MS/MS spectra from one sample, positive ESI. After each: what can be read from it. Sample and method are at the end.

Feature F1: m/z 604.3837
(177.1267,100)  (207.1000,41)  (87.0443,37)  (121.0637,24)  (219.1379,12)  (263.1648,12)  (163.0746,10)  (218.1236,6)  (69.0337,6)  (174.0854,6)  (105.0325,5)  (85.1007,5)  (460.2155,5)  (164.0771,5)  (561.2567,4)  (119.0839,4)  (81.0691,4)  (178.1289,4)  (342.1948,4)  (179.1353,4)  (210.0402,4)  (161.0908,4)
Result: Likely Cc1cc(CCC(=O)OCCOCCOCCOC(=O)CCc2cc(C)c(O)c(C(C)(C)C)c2)cc(C(C)(C)C)c1O (C34H50O8, [M+NH4]+). Likely class: Benzene and substituted derivatives. RT = 403 s.
Assigned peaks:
  263.1648 = C16H23O3+ (*CCOC(=O)CCc1cc(C)c(O)c(C(C)(C)C)c1)
  219.1379 = C14H19O2+ (*C(=O)CCc1cc(C)c(O)c(C(C)(C)C)c1)
  177.1267 = C12H17O+ (*Cc1cc(C)c(O)c(C(C)(C)C)c1)
  163.0746 = C10H11O2+
  105.0325 = C7H5O+
  87.0443 = C4H7O2+
  85.1007 = C6H13+
  81.0691 = C6H9+
  69.0337 = C4H5O+
Structure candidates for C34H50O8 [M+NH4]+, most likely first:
  0.81 Cc1cc(CCC(=O)OCCOCCOCCOC(=O)CCc2cc(C)c(O)c(C(C)(C)C)c2)cc(C(C)(C)C)c1O
  0.19 something else

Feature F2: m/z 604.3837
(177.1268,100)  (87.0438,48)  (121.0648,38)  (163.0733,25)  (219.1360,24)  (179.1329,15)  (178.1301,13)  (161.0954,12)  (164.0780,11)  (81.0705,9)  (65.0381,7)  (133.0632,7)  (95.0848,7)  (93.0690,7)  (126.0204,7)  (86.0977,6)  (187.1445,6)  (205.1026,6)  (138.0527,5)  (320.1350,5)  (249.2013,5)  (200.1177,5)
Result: Tentatively Cc1cc(CCC(=O)OCCOCCOCCOC(=O)CCc2cc(C)c(O)c(C(C)(C)C)c2)cc(C(C)(C)C)c1O (C34H50O8, [M+NH4]+). Likely class: Benzene and substituted derivatives. RT = 403 s.
Assigned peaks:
  320.1350 = C13H22NO8+
  177.1268 = C12H17O+
  161.0954 = C11H13O+
  121.0648 = C8H9O+
  95.0848 = C7H11+
  93.0690 = C7H9+
  87.0438 = C4H7O2+
  81.0705 = C6H9+
  65.0381 = C5H5+
Structure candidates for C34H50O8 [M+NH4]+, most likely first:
  0.68 Cc1cc(CCC(=O)OCCOCCOCCOC(=O)CCc2cc(C)c(O)c(C(C)(C)C)c2)cc(C(C)(C)C)c1O
  0.03 Cc1cc(CCC(=O)OCCOCCOCCOC(=O)CCc2cc(C)c(O)c(C(C)(C)C)c2)cc(CC(C)C)c1O
  0.29 something else

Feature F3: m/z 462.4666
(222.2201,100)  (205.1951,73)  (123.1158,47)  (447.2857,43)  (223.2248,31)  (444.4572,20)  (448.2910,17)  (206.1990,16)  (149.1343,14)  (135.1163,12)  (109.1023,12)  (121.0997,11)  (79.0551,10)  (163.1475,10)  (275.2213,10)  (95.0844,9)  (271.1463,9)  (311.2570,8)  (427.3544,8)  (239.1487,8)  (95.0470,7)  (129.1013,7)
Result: Ion formula probably C31H60NO+. This scan alone may not settle the call. RT = 403 s

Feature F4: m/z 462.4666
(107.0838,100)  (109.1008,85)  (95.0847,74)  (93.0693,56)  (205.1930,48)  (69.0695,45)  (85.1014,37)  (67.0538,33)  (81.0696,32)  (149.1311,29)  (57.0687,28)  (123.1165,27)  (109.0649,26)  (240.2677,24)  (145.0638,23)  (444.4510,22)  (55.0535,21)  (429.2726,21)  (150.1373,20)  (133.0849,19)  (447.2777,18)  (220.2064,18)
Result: Ion formula probably C31H60NO+. This scan alone may not settle the call. RT = 403 s

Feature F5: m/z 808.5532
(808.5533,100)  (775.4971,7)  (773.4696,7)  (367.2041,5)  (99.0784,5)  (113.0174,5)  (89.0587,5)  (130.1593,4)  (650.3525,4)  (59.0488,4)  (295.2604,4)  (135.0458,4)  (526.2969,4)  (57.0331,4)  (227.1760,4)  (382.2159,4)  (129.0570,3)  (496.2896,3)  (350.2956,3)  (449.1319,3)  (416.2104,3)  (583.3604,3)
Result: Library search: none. No confident formula. By mass alone: 130.1593 C8H20N+, 59.0488 C3H7O+, 57.0331 C3H5O+. RT = 404 s

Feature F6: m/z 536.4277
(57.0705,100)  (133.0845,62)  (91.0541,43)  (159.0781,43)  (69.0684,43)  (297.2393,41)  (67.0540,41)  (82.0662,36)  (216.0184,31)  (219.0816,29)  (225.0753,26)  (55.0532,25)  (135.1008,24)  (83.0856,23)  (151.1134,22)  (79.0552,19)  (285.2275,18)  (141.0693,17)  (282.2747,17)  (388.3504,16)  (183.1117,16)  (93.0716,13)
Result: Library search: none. No confident formula. By mass alone: 141.0693 C11H9+, 135.1008 C6H15O3+, 91.0541 C7H7+, 83.0856 C6H11+, 67.0540 C5H7+, 57.0705 C4H9+. Often a marker: 91.0541 (benzyl or tropylium); isomers are possible. RT = 404 s

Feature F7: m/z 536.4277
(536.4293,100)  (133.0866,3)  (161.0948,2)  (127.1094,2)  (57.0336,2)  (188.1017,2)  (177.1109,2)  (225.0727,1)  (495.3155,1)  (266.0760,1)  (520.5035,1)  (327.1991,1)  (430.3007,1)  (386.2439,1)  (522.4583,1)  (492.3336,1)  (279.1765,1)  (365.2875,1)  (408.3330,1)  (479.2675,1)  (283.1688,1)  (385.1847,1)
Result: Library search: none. No confident formula. By mass alone: 133.0866 C6H13O3+, 57.0336 C3H5O+. Often a marker: 133.0866 (polyethylene glycol unit); isomers are possible. RT = 405 s

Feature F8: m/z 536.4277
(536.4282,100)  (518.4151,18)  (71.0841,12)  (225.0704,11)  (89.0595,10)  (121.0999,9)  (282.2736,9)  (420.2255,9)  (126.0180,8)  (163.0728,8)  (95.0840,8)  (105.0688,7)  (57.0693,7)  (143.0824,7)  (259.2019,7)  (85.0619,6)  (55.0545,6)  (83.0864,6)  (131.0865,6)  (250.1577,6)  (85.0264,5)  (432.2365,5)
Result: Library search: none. No confident formula. Mass differences fit H2O to 518.4151. By mass alone: 126.0180 C5H4NO3+, 89.0595 C4H9O2+, 83.0864 C6H11+, 57.0693 C4H9+, 55.0545 C4H7+. Often a marker: 89.0595 (polyethylene glycol unit); isomers are possible. RT = 405 s

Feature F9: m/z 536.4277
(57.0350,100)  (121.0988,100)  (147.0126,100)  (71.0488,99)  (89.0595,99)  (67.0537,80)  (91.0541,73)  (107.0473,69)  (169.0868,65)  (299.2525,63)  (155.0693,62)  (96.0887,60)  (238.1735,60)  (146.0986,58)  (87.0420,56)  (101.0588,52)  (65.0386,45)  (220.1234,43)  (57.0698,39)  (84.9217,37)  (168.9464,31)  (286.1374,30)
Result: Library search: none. No confident formula. By mass alone: 169.0868 C9H13O3+, 91.0541 C7H7+, 89.0595 C4H9O2+, 67.0537 C5H7+, 65.0386 C5H5+, 57.0698 C4H9+. Often a marker: 91.0541 (benzyl or tropylium), 89.0595 (polyethylene glycol unit); isomers are possible. RT = 405 s

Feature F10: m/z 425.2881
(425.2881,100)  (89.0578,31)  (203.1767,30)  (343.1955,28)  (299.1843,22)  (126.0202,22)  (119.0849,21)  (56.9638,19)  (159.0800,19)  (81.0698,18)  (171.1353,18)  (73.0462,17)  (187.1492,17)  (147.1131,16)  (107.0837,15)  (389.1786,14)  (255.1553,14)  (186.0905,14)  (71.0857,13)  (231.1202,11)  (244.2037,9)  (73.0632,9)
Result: Ion formula probably C22H42NaO6+. This ion alone may not settle the call. RT = 406 s

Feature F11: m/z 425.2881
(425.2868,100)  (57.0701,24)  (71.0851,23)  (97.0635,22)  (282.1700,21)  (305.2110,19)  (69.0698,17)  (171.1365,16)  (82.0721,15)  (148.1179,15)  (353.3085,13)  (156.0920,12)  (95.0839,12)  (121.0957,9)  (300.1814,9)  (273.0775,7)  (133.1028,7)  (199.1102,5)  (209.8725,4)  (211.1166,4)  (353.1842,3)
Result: Ion formula probably C22H42NaO6+. This ion alone may not settle the call. RT = 407 s

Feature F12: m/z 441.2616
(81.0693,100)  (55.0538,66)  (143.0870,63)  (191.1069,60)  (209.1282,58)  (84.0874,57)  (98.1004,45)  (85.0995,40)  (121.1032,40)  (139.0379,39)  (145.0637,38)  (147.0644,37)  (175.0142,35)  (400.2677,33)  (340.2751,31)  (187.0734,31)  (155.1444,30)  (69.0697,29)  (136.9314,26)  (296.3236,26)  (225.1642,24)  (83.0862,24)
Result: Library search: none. No confident formula. By mass alone: 83.0862 C6H11+, 81.0693 C6H9+, 69.0697 C5H9+, 55.0538 C4H7+. RT = 408 s

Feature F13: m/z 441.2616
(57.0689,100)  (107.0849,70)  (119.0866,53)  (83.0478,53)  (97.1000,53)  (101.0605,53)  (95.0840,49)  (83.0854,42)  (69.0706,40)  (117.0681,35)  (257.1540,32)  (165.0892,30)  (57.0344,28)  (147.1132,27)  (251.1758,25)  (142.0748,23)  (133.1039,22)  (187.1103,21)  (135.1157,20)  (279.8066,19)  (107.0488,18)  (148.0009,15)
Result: Ion formula probably C22H42KO6+. This ion alone may not settle the call. RT = 409 s

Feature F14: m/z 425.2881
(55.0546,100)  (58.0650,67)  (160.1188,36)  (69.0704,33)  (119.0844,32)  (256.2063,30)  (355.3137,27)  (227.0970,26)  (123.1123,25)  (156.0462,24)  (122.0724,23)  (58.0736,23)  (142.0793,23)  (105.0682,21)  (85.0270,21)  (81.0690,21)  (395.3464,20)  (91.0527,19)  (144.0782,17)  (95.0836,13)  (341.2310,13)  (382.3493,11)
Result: Ion formula probably C22H42NaO6+. This ion alone may not settle the call. Much of the strong signal is not assigned to this ion. RT = 410 s

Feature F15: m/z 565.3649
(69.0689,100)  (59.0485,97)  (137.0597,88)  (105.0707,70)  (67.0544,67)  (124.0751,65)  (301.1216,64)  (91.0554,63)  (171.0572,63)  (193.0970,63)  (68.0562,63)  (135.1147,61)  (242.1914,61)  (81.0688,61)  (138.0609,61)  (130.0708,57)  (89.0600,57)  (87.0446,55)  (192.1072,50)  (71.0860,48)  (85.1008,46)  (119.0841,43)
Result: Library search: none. No confident formula. By mass alone: 105.0707 C8H9+, 89.0600 C4H9O2+, 87.0446 C4H7O2+, 85.1008 C6H13+, 71.0860 C5H11+, 69.0689 C5H9+, 67.0544 C5H7+, 59.0485 C3H7O+. Often a marker: 89.0600 (polyethylene glycol unit); isomers are possible. RT = 410 s

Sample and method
Species: Tunicata
Acquired on: 6545 Q-TOF LC/MS
Preparation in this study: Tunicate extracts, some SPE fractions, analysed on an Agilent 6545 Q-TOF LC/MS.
Study design: Tunicates (mainly Didemnum and Lissoclinum) were collected in 2018 and extracted for LC-MS/MS natural product profiling. The runs are specimen extracts, fractions and blanks.
Method: Agilent 6545 Q-TOF LC/MS
Material: tunicate
Title: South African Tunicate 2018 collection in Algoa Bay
